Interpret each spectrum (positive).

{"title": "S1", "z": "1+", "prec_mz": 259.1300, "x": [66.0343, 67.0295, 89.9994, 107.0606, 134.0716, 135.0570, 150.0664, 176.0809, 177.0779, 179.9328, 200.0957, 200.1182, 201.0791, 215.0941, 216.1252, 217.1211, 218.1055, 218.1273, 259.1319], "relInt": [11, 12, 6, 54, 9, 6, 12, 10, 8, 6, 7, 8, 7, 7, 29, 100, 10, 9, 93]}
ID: Likely formula C12H14N6O ([M+H]+, ion C12H15N6O+). A better scan would help confirm this. Retention time: 11.7 min.
Assigned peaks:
m/z 66.0343 C4H4N+
m/z 67.0295 C3H3N2+
m/z 107.0606 C6H7N2+
m/z 134.0716 C7H8N3+
m/z 150.0664 C7H8N3O+
m/z 176.0809 C7H8N6+•
m/z 177.0779 C8H9N4O+ (loss of C4H6N2)
m/z 215.0941 C11H11N4O+ (loss of CH4N2)
m/z 216.1252 C11H14N5+ (loss of HNCO)
m/z 259.1319 C12H15N6O+ (precursor)

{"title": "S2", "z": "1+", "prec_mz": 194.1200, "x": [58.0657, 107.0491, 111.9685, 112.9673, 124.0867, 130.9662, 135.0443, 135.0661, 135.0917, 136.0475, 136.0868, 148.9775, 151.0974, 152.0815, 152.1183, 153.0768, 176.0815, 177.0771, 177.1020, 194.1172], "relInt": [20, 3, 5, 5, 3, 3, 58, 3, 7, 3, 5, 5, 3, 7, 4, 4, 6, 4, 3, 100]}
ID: Low-mass fragments fit 58.0657 C3H8N+. Retention time: 11.9 min.

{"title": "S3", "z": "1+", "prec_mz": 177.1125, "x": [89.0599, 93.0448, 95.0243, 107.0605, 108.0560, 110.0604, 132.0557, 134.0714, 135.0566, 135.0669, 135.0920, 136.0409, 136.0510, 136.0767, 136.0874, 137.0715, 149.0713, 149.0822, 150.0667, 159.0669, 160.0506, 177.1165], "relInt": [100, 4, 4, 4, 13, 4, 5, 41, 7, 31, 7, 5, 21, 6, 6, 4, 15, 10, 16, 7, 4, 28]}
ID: The ion is C8H17O4+. Retention time: 11.7 min.

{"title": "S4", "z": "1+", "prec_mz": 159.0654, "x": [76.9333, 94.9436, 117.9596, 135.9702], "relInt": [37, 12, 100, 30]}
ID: Reads as inorganic or metal-containing ion. Retention time: 11.9 min.

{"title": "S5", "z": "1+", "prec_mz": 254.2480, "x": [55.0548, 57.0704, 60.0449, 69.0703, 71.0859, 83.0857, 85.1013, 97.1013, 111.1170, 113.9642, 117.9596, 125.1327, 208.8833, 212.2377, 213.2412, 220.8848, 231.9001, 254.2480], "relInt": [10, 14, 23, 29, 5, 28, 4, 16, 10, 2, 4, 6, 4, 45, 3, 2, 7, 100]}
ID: Likely formula C16H31NO ([M+H]+, ion C16H32NO+). Retention time: 11.9 min.
Assigned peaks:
m/z 55.0548 C4H7+
m/z 57.0704 C4H9+
m/z 60.0449 C2H6NO+
m/z 69.0703 C5H9+
m/z 71.0859 C5H11+
m/z 83.0857 C6H11+
m/z 85.1013 C6H13+
m/z 97.1013 C7H13+
m/z 111.1170 C8H15+
m/z 125.1327 C9H17+
m/z 212.2377 C14H30N+ (loss of C2H2O)
m/z 254.2480 C16H32NO+ (precursor)

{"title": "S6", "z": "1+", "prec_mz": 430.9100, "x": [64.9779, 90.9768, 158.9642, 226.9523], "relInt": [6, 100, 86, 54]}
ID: Reads as inorganic or metal-containing ion. Retention time: 11.8 min.

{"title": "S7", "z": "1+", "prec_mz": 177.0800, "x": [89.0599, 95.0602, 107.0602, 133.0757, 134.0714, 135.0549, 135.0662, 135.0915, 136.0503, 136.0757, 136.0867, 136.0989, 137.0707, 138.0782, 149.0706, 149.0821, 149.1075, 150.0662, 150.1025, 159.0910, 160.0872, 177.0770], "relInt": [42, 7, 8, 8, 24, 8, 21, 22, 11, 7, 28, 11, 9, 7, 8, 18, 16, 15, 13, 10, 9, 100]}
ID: Likely formula C8H8N4O ([M+H]+, ion C8H9N4O+). Retention time: 11.7 min.

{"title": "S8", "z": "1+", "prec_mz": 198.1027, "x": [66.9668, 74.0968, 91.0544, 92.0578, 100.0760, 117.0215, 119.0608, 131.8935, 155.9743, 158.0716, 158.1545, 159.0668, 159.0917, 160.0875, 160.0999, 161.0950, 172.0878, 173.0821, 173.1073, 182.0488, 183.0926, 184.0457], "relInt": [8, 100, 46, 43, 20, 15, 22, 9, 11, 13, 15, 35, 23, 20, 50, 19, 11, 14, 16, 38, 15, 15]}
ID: Tentative composition C12H12N3+. Retention time: 11.8 min.

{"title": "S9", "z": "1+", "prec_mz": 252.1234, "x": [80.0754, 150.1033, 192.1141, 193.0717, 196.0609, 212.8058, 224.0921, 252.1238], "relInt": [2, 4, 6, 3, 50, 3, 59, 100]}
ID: The ion is C12H15N5Na+. This ion alone may not settle the call. Retention time: 11.8 min.

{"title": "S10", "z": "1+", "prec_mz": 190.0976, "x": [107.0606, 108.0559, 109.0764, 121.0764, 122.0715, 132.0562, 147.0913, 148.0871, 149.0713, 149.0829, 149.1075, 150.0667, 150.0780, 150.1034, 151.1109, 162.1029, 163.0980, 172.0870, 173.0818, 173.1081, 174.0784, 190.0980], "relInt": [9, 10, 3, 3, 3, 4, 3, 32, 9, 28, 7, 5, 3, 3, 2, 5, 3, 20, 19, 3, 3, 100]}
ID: Likely formula C10H11N3O ([M+H]+, ion C10H12N3O+). Retention time: 11.8 min.
Assigned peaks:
m/z 107.0606 C6H7N2+ (loss of C4H5NO)
m/z 108.0559 C5H6N3+ (loss of C5H6O)
m/z 109.0764 C6H9N2+ (loss of C4H3NO)
m/z 121.0764 C7H9N2+ (loss of C3H3NO)
m/z 122.0715 C6H8N3+ (loss of C4H4O)
m/z 132.0562 C7H6N3+ (loss of C3H6O)
m/z 147.0913 C9H11N2+ (loss of HNCO)
m/z 148.0871 C8H10N3+ (loss of C2H2O)
m/z 149.0713 C8H9N2O+ (loss of C2H3N)
m/z 149.0829 C9H11NO+•
m/z 150.0667 C7H8N3O+ (loss of C3H4)
m/z 162.1029 C9H12N3+ (loss of CO)
m/z 172.0870 C10H10N3+ (loss of H2O)
m/z 190.0980 C10H12N3O+ (precursor)
Candidates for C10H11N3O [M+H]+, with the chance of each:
Cc1cc(C)n2c(=O)cc(C)nc2n1 (in silico), p=0.10
other, p=0.90

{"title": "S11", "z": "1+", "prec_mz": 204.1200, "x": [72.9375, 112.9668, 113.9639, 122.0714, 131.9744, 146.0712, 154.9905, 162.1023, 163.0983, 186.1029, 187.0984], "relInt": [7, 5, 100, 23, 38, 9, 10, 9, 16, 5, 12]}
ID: No annotation. Retention time: 11.8 min.

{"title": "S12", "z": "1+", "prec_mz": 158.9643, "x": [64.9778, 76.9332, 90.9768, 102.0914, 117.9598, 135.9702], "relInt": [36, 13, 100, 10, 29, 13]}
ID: Reads as inorganic or metal-containing ion. Retention time: 11.8 min.

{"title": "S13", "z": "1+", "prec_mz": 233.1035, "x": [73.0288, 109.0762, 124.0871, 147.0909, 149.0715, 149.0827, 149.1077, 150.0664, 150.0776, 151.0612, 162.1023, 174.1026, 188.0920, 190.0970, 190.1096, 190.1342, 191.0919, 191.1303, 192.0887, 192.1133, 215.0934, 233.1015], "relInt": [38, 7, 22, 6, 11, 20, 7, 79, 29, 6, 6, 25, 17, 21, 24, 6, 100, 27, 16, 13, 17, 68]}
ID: Neutral losses: H2O to 215.0934, C2H2O to 191.0919, HNCO to 190.0970. Low-mass fragments fit 174.1026 C10H12N3+, 162.1023 C9H12N3+, 149.1077 C9H13N2+, 149.0827 C7H9N4+, 124.0871 C6H10N3+, 109.0762 C6H9N2+, 73.0288 C3H5O2+. Retention time: 11.7 min.

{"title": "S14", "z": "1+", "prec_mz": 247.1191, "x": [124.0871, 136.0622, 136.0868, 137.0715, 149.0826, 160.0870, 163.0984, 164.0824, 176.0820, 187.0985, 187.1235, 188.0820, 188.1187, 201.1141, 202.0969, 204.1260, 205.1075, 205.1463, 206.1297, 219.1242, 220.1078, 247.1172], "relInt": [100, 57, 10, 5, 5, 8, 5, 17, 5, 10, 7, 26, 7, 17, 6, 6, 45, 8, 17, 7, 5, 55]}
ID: Neutral losses: CH2O2 to 201.1141. Low-mass fragments fit 160.0870 C9H10N3+, 137.0715 C7H9N2O+, 136.0868 C7H10N3+, 124.0871 C6H10N3+. Retention time: 11.8 min.

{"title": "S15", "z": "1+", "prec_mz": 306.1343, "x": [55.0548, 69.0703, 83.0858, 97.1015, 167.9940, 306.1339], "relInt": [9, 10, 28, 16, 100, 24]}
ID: Tentative composition C17H24NS2+. Retention time: 11.8 min.
Assigned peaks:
m/z 55.0548 C4H7+
m/z 69.0703 C5H9+
m/z 83.0858 C6H11+
m/z 97.1015 C7H13+
m/z 167.9940 C7H6NS2+
m/z 306.1339 C17H24NS2+ (precursor)

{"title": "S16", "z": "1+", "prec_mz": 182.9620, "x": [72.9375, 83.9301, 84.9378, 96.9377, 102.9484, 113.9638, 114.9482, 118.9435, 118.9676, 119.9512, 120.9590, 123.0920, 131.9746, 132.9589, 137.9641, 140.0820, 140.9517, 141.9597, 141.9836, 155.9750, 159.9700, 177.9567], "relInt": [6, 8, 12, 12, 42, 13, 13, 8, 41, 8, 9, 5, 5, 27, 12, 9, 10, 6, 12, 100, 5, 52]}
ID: Reads as inorganic or metal-containing ion. Retention time: 11.8 min.

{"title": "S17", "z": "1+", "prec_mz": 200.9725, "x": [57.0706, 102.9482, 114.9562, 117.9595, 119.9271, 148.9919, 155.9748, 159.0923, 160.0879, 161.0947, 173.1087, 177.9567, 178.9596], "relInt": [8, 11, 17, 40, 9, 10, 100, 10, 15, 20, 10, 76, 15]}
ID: Reads as inorganic or metal-containing ion. Retention time: 11.8 min.

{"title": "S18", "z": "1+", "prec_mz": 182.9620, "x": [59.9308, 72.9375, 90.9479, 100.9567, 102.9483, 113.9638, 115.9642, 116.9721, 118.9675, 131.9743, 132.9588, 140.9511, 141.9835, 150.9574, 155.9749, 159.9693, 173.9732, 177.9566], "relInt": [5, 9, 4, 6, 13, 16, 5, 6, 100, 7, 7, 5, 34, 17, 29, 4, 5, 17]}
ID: Reads as inorganic or metal-containing ion. Retention time: 11.9 min.

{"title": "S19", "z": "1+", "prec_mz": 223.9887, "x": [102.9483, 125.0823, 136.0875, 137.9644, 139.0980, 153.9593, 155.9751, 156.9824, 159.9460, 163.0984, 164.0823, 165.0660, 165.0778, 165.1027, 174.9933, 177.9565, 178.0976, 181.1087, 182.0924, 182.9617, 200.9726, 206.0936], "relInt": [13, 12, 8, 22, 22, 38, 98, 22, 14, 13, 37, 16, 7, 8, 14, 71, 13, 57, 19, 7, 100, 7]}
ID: Reads as inorganic or metal-containing ion. Retention time: 11.7 min.

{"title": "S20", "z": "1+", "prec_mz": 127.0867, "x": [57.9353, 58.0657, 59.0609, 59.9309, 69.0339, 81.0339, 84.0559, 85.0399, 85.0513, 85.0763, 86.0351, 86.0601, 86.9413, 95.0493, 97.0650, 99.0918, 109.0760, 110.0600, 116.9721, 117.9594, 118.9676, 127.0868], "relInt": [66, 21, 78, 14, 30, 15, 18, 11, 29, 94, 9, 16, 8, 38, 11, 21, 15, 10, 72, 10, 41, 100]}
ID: Likely formula C6H10N2O ([M+H]+, ion C6H11N2O+). Retention time: 11.9 min.
Assigned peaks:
m/z 58.0657 C3H8N+ (loss of C3H3NO)
m/z 59.0609 C2H7N2+ (loss of C4H4O)
m/z 69.0339 C4H5O+ (loss of C2H6N2)
m/z 81.0339 C5H5O+ (loss of CH6N2)
m/z 85.0399 C3H5N2O+ (loss of C3H6)
m/z 85.0763 C4H9N2+ (loss of C2H2O)
m/z 86.0601 C4H8NO+ (loss of C2H3N)
m/z 99.0918 C5H11N2+ (loss of CO)
m/z 109.0760 C6H9N2+ (loss of H2O)
m/z 110.0600 C6H8NO+ (loss of NH3)
m/z 127.0868 C6H11N2O+ (precursor)
Candidates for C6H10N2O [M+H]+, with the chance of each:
2,4-dimethyl-4,5-dihydro-1H-pyrimidin-6-one, CC1=NC(C)CC(=O)N1, p=0.45
2-methyl-1,4,5,6-tetrahydro-1,3-diazepin-7-one, CC1=NCCCC(=O)N1, p=0.06
other, p=0.49

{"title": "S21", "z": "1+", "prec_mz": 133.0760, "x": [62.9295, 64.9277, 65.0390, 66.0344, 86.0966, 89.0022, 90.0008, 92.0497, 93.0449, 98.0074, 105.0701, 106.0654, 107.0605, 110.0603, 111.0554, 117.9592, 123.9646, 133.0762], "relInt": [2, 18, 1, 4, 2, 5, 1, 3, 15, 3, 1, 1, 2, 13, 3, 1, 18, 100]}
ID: The ion is C8H9N2+. This ion alone may not settle the call. Retention time: 11.8 min.

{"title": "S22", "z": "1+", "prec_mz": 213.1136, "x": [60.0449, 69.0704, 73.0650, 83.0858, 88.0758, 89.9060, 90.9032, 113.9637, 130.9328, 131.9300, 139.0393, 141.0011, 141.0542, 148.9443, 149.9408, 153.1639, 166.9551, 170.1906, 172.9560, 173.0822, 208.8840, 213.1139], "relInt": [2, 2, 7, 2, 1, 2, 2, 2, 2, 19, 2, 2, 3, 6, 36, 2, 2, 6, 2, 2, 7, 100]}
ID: Reads as inorganic or metal-containing ion. A better scan would help confirm this. Retention time: 11.8 min.

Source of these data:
MS platform: Q Exactive
Study design: Untargeted LC-MS/MS of saliva from adults with a range of depressive symptoms, lean to obese, to link the oral microbiome and metabolome with obesity, depressive symptoms and inflammation. Saliva was collected at five times across one day. Water blanks and standard mixes were run alongside.
Run type: blank
Dataset: SEED - Saliva Dataset
Keywords: saliva, human, SEED
